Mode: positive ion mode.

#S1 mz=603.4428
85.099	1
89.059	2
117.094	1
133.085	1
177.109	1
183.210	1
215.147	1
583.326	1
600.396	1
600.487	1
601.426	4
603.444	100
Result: Best ion formula, uncertain: C31H64NaO9+. This ion alone may not settle the call. tR 435 s.

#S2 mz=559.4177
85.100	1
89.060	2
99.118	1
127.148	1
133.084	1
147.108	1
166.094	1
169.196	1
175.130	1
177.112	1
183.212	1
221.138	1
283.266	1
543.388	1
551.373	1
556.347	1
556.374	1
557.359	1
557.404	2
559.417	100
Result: Tentatively CCCCCCCCCCCCOCCOCCOCCOCCOCCCCCOCCOCCO or a related isomer (C29H60O8, [M+Na]+). tR 434 s.

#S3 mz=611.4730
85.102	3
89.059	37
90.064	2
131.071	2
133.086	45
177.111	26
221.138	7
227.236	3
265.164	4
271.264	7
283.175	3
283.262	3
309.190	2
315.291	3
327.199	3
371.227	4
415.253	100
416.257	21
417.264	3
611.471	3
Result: Best ion formula, uncertain: C32H67O10+. Estimated probability 0.67. tR 418 s.
Possible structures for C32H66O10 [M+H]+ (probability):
- CCCCCCCCCCCCCCOCCOCCOCCOCCOCCOCCOCCOCCOCCO, p=35%
- something else, p=65%
Fragment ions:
- m/z 89.059 C4H9O2+
- m/z 133.086 C6H13O3+
- m/z 177.111 C8H17O4+
- m/z 221.138 C10H21O5+
- m/z 371.227 C16H35O9+
- m/z 415.253 C18H39O10+
- m/z 611.471 C32H67O10+ (precursor)

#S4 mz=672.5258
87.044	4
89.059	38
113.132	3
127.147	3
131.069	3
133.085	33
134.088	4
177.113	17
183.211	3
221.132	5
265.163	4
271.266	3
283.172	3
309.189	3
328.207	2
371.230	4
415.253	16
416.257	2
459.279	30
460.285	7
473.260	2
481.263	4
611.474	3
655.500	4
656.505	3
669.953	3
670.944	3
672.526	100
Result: Likely formula C34H70O11 ([M+NH4]+, ion C34H74NO11+). Likely class: Organooxygen compounds. Estimated probability 0.88. tR 418 s.
Possible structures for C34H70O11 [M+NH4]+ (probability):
- CCCCCCCCCCCCCCOCCOCCOCCOCCOCCOCCOCCOCCOCCOCCO, p=28%
- CCCCCCCCCCCCC(C)OCCOCCOCCOCCOCCOCCOCCOCCOCCOCCO (in silico), p=5%
- something else, p=67%
Fragment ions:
- m/z 87.044 C4H7O2+
- m/z 89.059 C4H9O2+
- m/z 113.132 C8H17+
- m/z 131.069 C6H11O3+
- m/z 133.085 C6H13O3+
- m/z 177.113 C8H17O4+
- m/z 183.211 C13H27+
- m/z 221.132 C17H17+
- m/z 265.163 C12H25O6+
- m/z 415.253 C18H39O10+
- m/z 459.279 C20H43O11+
- m/z 655.500 C34H71O11+
- m/z 672.526 C34H74NO11+ (precursor)

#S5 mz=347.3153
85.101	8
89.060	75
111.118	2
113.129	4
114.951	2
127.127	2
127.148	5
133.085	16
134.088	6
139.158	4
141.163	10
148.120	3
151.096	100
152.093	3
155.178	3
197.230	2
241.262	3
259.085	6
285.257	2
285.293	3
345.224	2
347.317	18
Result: Likely formula C20H42O4 ([M+H]+, ion C20H43O4+). This scan alone may not settle the call. Estimated probability 0.78. tR 432 s.
Possible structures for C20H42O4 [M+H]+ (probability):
- 2-[2-(2-tetradecoxyethoxy)ethoxy]ethanol, CCCCCCCCCCCCCCOCCOCCOCCO, p=35%
- 1-[2-[2-(2-hexoxyethoxy)ethoxy]ethoxy]octane, CCCCCCCCOCCOCCOCCOCCCCCC, p=3%
- something else, p=62%
Fragment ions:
- m/z 85.101 C6H13+
- m/z 127.148 C9H19+
- m/z 141.163 C10H21+
- m/z 151.096 C6H15O4+
- m/z 347.317 C20H43O4+ (precursor)

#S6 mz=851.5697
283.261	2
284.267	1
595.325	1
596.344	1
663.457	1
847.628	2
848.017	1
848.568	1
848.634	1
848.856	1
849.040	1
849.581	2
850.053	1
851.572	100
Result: Best ion formula, uncertain: C42H84NaO15+. This ion alone may not settle the call. tR 436 s.

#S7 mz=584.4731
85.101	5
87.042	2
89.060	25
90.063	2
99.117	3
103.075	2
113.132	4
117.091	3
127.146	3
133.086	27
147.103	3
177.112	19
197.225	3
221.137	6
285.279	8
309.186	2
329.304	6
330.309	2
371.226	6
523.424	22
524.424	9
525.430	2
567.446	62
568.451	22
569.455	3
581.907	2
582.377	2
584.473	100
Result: Tentatively CCCCCCCCCCCCCCOCCOCCOCCOCCOCCOCCOCCOCCO or a related isomer (C30H62O9, [M+NH4]+). Likely class: Organooxygen compounds. Estimated probability 0.51. tR 426 s.
Possible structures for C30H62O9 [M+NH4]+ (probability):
- CCCCCCCCCCCCCCOCCOCCOCCOCCOCCOCCOCCOCCO, p=51%
- something else, p=49%
Fragment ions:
- m/z 85.101 C6H13+
- m/z 89.060 C4H9O2+
- m/z 99.117 C7H15+
- m/z 113.132 C8H17+
- m/z 117.091 C6H13O2+
- m/z 133.086 C6H13O3+
- m/z 177.112 C8H17O4+
- m/z 197.225 C14H29+
- m/z 285.279 C18H37O2+
- m/z 371.226 C16H35O9+
- m/z 567.446 C30H63O9+
- m/z 584.473 C30H66NO9+ (precursor)

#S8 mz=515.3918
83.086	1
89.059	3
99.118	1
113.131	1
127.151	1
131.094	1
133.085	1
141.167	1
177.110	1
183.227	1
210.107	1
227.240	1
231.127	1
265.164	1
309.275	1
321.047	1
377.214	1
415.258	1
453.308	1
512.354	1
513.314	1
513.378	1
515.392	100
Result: Best ion formula, uncertain: C27H56NaO7+. This scan alone may not settle the call. tR 439 s.

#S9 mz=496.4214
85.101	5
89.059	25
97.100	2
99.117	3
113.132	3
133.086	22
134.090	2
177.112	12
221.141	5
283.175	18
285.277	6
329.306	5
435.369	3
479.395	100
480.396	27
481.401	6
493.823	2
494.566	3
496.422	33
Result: Ion formula C26H58NO7+; adduct and structure open. tR 428 s.

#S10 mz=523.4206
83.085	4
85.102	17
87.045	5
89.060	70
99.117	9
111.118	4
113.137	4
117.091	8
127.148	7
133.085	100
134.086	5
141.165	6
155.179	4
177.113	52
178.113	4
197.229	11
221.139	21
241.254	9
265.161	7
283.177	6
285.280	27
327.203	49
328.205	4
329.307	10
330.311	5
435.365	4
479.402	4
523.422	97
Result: Likely formula C28H58O8 ([M+H]+, ion C28H59O8+). This scan alone may not settle the call. Estimated probability 0.76. tR 428 s.
Possible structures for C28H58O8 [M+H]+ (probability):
- CCCCCCCCCCCCCCOCCOCCOCCOCCOCCOCCOCCO, p=35%
- CCCCCCCCOCCOCCOCCOCCOCCOCCOCCOCCCCCC, p=4%
- something else, p=61%
Fragment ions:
- m/z 83.085 C6H11+
- m/z 85.102 C6H13+
- m/z 87.045 C4H7O2+
- m/z 99.117 C7H15+
- m/z 117.091 C6H13O2+
- m/z 127.148 C9H19+
- m/z 523.422 C28H59O8+ (precursor)

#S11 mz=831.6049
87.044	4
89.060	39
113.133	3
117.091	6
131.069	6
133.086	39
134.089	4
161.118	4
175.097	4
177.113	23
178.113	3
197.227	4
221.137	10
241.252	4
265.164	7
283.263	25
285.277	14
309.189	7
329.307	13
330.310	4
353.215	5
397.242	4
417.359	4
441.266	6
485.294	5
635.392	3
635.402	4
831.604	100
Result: Best ion formula, uncertain: C42H87O15+. Estimated probability 0.56. tR 418 s.
Possible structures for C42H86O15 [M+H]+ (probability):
- CCCCCCCCCCCCCCOCCOCCOCCOCCOCCOCCOCCOCCOCCOCCOCCOCCOCCOCCO, p=38%
- something else, p=62%
Fragment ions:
- m/z 87.044 C4H7O2+
- m/z 89.060 C4H9O2+
- m/z 113.133 C8H17+
- m/z 117.091 C6H13O2+
- m/z 133.086 C6H13O3+
- m/z 161.118 C8H17O3+
- m/z 175.097 C8H15O4+
- m/z 177.113 C8H17O4+
- m/z 197.227 C14H29+
- m/z 241.252 C16H33O+
- m/z 265.164 C12H25O6+
- m/z 283.263 C18H35O2+
- m/z 397.242 C18H37O9+
- m/z 485.294 C22H45O11+
- m/z 831.604 C42H87O15+ (precursor)

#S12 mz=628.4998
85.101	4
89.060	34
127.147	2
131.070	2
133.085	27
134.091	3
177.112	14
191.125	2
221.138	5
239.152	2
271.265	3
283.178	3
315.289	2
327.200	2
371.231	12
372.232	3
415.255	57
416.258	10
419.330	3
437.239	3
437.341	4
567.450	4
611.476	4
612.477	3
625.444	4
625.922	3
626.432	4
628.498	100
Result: Ion formula C32H70NO10+; adduct and structure open. This scan alone may not settle the call. tR 419 s.

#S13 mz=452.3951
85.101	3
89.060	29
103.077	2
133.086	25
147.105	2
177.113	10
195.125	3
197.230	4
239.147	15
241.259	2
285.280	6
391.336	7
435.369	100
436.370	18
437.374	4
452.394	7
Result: Ion formula C24H54NO6+; adduct and structure open. tR 430 s.

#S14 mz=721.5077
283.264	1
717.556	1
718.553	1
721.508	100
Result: Ion formula C36H74NaO12+; adduct and structure open. This ion alone may not settle the call. tR 422 s.

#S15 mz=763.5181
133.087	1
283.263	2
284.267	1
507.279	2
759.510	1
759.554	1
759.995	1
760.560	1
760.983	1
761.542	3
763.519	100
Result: Best ion formula, uncertain: C38H76NaO13+. This ion alone may not settle the call. tR 438 s.
